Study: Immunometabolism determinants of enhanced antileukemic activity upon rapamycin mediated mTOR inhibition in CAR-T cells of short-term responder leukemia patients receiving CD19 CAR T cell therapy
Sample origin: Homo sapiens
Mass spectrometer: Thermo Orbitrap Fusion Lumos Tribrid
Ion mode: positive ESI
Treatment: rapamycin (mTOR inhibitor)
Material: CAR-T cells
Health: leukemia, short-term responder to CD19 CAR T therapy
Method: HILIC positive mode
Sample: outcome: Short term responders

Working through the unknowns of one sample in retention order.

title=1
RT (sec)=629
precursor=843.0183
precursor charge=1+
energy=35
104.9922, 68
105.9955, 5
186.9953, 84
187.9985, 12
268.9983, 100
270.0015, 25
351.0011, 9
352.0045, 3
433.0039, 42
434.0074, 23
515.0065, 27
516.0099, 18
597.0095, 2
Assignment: Probably not a sample metabolite as such: salt cluster ion, C20H30O20Na11+.

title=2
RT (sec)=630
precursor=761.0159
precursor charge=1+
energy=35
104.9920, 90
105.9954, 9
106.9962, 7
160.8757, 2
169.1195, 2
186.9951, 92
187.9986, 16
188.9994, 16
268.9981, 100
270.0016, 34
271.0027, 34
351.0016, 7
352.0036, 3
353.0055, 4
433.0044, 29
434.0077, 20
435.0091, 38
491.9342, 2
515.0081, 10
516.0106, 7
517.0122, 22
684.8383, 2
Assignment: Probably not a sample metabolite as such: salt cluster ion, C18H27O18Na10+.

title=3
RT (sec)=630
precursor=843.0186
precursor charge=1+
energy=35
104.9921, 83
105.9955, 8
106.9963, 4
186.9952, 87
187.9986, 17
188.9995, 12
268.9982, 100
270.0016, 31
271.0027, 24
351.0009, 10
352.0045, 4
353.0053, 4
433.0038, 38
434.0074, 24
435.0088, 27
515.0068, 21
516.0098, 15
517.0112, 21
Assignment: Probably not a sample metabolite as such: salt cluster ion, C20H30O20Na11+.

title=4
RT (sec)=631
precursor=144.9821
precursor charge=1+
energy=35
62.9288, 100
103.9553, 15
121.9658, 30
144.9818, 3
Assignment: Likely inorganic or metal-containing ion.

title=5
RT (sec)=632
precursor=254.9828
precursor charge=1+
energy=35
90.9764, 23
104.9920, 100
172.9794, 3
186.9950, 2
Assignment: Probably not a sample metabolite as such: salt cluster ion, C5H7O6Na4+.

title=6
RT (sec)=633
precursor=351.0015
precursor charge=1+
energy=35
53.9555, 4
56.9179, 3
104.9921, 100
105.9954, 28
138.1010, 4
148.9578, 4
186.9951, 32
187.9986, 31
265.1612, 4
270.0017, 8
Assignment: Probably not a sample metabolite as such: salt cluster ion, C8H12O8Na5+.

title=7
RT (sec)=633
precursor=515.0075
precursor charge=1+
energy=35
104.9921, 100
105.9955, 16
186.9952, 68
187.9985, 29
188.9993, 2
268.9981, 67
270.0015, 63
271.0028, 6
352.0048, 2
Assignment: Probably not a sample metabolite as such: salt cluster ion, C12H18O12Na7+.

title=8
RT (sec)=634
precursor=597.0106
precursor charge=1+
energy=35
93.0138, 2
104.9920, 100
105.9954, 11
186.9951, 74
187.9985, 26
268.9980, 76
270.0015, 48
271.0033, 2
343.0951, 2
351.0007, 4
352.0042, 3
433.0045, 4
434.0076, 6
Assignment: Probably not a sample metabolite as such: salt cluster ion, C14H21O14Na8+.

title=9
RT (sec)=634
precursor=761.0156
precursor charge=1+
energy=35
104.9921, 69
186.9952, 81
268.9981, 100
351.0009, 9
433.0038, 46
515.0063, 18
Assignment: Probably not a sample metabolite as such: salt cluster ion, C18H27O18Na10+.

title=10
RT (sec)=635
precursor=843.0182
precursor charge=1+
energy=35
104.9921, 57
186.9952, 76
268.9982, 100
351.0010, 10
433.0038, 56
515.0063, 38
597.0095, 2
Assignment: Probably not a sample metabolite as such: salt cluster ion, C20H30O20Na11+.

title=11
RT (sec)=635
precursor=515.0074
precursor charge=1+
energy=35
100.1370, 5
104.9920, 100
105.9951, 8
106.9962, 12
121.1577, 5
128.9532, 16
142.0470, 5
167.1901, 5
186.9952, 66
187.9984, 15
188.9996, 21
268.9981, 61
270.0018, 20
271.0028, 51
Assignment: Probably not a sample metabolite as such: salt cluster ion, C12H18O12Na7+.

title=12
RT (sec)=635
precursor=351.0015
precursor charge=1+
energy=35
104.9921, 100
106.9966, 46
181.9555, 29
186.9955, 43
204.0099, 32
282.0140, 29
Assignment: Probably not a sample metabolite as such: salt cluster ion, C8H12O8Na5+.

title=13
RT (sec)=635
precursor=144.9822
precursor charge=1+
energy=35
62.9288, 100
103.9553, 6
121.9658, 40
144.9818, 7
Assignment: Likely inorganic or metal-containing ion.

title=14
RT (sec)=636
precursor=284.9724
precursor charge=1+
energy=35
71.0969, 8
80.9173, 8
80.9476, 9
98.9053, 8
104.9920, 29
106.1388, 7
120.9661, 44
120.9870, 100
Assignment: Likely inorganic or metal-containing ion.

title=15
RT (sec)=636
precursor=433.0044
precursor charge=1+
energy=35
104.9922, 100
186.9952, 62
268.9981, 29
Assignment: Probably not a sample metabolite as such: salt cluster ion, C10H15O10Na6+.

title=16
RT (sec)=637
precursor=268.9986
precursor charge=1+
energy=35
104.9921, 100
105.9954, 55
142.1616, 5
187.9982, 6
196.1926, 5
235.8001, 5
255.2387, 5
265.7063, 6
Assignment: Probably not a sample metabolite as such: salt cluster ion, C6H9O6Na4+.

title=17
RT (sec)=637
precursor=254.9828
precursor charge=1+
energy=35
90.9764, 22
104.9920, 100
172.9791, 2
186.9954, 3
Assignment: Probably not a sample metabolite as such: salt cluster ion, C5H7O6Na4+.

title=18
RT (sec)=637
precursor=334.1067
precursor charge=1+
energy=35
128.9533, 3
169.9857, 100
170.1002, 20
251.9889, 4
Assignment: Tentative formulas, best first: C12H20N3O6S+ 0.13. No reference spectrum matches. The spectrum may be mixed.

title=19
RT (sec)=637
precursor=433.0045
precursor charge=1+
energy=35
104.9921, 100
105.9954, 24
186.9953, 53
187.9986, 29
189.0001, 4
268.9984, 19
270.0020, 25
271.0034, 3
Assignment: Probably not a sample metabolite as such: salt cluster ion, C10H15O10Na6+.
